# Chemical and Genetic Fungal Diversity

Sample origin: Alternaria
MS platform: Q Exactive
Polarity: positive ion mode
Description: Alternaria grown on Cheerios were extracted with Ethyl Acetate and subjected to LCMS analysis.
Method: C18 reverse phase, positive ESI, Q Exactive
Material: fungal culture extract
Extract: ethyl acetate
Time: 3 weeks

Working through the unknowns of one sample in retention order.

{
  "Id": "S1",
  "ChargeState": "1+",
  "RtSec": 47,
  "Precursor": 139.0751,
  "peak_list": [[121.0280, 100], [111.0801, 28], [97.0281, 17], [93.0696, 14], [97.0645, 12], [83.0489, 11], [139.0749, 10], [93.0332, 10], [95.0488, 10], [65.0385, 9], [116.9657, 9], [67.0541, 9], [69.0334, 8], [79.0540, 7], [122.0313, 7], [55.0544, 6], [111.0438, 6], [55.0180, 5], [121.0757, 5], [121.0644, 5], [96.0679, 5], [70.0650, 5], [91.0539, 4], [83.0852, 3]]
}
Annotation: Mass differences fit CO to 111.0801, C2H2O to 97.0645, C3H6 to 97.0281, CH2O2 to 93.0696. Main product ions: 111.0801 C7H11O+, 97.0645 C6H9O+, 97.0281 C5H5O2+, 93.0696 C7H9+. Ion formula C8H11O2+; adduct and structure open.

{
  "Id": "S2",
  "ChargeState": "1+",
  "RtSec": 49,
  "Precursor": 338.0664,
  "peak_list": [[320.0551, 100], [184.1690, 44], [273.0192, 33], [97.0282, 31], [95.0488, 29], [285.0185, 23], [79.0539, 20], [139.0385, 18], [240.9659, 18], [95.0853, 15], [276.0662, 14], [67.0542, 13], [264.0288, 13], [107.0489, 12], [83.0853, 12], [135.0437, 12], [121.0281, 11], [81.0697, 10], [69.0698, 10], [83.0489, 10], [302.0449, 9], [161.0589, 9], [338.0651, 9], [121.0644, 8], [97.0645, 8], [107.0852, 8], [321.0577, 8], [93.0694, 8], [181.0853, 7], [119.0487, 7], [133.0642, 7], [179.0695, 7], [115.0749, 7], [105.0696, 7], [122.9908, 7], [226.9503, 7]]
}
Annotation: Mass differences fit H2O to 320.0551. C12H18Cl2N3O4+; most likely C12H14Cl2N2O4 as [M+NH4]+. No structure assigned. This scan alone may not settle the call.
Chance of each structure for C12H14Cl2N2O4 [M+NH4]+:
- NC(=O)c1ccc(C(O)C(CO)NC(=O)C(Cl)Cl)cc1 0.13
- O=CNc1ccc(C(O)C(CO)NC(=O)C(Cl)Cl)cc1 (in silico) 0.09
- something else 0.78

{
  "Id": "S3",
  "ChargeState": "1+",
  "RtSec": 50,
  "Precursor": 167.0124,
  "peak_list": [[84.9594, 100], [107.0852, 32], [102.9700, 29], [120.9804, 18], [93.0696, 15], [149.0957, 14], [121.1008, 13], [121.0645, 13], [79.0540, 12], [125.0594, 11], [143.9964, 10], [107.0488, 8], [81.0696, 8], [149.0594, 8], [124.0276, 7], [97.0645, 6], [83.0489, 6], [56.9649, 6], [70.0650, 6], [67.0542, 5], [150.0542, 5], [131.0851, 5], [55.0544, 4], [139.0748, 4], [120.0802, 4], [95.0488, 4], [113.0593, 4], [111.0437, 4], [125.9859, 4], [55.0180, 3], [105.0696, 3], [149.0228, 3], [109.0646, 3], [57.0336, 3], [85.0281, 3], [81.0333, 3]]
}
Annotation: Likely inorganic or metal-containing ion. This scan alone may not settle the call.

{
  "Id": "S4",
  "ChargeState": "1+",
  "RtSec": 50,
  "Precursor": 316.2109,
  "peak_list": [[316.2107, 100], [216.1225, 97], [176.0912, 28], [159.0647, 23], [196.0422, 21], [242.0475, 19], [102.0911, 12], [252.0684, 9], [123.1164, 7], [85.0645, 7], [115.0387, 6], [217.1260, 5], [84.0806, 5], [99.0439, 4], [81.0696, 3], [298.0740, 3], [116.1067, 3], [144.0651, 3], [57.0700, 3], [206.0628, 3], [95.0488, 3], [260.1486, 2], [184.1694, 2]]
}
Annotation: Fragment formulas: 216.1225 C10H18NO4+, 176.0912 C7H14NO4+, 159.0647 C7H11O4+. Tentatively COC(=O)CCC(=O)OCCN1C(C)(C)CC(O)CC1(C)C (C16H29NO5, [M+H]+).
Chance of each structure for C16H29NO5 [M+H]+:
- COC(=O)CCC(=O)OCCN1C(C)(C)CC(O)CC1(C)C 0.63
- C=C(CC(=O)OC)OOCCN1C(C)(C)CC(O)CC1(C)C 0.06
- COC(=O)CCC(=O)OCCN1C(C)(C)CCC(O)C1(C)C 0.03
- something else 0.28

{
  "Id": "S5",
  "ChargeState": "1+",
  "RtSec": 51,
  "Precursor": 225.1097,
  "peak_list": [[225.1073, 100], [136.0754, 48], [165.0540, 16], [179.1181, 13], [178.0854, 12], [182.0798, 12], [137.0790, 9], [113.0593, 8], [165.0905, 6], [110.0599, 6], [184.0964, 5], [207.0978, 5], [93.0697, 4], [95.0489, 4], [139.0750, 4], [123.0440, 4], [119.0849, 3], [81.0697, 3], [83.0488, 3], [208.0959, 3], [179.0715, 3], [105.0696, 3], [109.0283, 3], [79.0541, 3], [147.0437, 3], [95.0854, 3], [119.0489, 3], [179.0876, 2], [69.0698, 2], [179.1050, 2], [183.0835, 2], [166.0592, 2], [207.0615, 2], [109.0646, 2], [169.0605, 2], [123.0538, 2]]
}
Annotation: Small ions: 119.0849 C9H11+, 113.0593 C6H9O2+, 81.0697 C6H9+.

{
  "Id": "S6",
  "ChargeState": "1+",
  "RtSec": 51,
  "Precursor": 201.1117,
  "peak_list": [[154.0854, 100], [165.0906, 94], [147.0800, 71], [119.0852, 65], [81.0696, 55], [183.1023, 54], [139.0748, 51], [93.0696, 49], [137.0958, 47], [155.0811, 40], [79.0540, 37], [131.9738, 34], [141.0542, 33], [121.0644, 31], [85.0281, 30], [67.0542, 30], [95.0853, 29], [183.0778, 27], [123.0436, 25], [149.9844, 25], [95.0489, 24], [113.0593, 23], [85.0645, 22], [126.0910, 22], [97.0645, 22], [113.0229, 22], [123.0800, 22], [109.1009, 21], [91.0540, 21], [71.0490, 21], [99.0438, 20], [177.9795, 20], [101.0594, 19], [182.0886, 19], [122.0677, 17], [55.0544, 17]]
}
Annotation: Mass differences fit H2O to 183.1023, 2 H2O to 165.0906, 3 H2O to 147.0800, CH2O2 + H2O to 137.0958. Peaks explained: 165.0906 C10H13O2+, 147.0800 C10H11O+, 119.0852 C9H11+. Ion formula C10H17O4+; adduct and structure open.

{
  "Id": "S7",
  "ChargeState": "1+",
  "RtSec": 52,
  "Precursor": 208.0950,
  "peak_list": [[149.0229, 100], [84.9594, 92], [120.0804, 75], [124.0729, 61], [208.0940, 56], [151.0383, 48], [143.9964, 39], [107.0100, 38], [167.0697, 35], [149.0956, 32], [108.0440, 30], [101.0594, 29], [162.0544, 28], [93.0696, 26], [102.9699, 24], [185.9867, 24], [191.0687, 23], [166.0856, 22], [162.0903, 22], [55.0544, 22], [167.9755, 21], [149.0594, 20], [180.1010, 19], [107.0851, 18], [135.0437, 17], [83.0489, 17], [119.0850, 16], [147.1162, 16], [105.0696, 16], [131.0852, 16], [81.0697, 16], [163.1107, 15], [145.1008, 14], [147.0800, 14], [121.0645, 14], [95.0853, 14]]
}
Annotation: Mass differences fit NH3 to 191.0687, C2H2O to 166.0856, C2H6O to 162.0544, C3H9N to 149.0229. Small ions: 149.0956 C10H13O+, 120.0804 C8H10N+, 108.0440 C6H6NO+.

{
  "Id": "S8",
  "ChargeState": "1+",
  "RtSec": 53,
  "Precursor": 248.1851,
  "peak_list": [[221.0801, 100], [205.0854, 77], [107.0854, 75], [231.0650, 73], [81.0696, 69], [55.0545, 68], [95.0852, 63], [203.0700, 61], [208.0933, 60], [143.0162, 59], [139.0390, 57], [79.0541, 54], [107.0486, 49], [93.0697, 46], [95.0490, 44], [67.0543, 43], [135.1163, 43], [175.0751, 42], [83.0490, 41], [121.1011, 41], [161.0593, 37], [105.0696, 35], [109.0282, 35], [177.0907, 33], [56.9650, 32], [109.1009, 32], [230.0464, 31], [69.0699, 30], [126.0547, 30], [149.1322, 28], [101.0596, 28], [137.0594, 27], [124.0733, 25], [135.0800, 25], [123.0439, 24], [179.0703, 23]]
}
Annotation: Best ion formula, uncertain: C12H26NO4+. This scan alone may not settle the call.
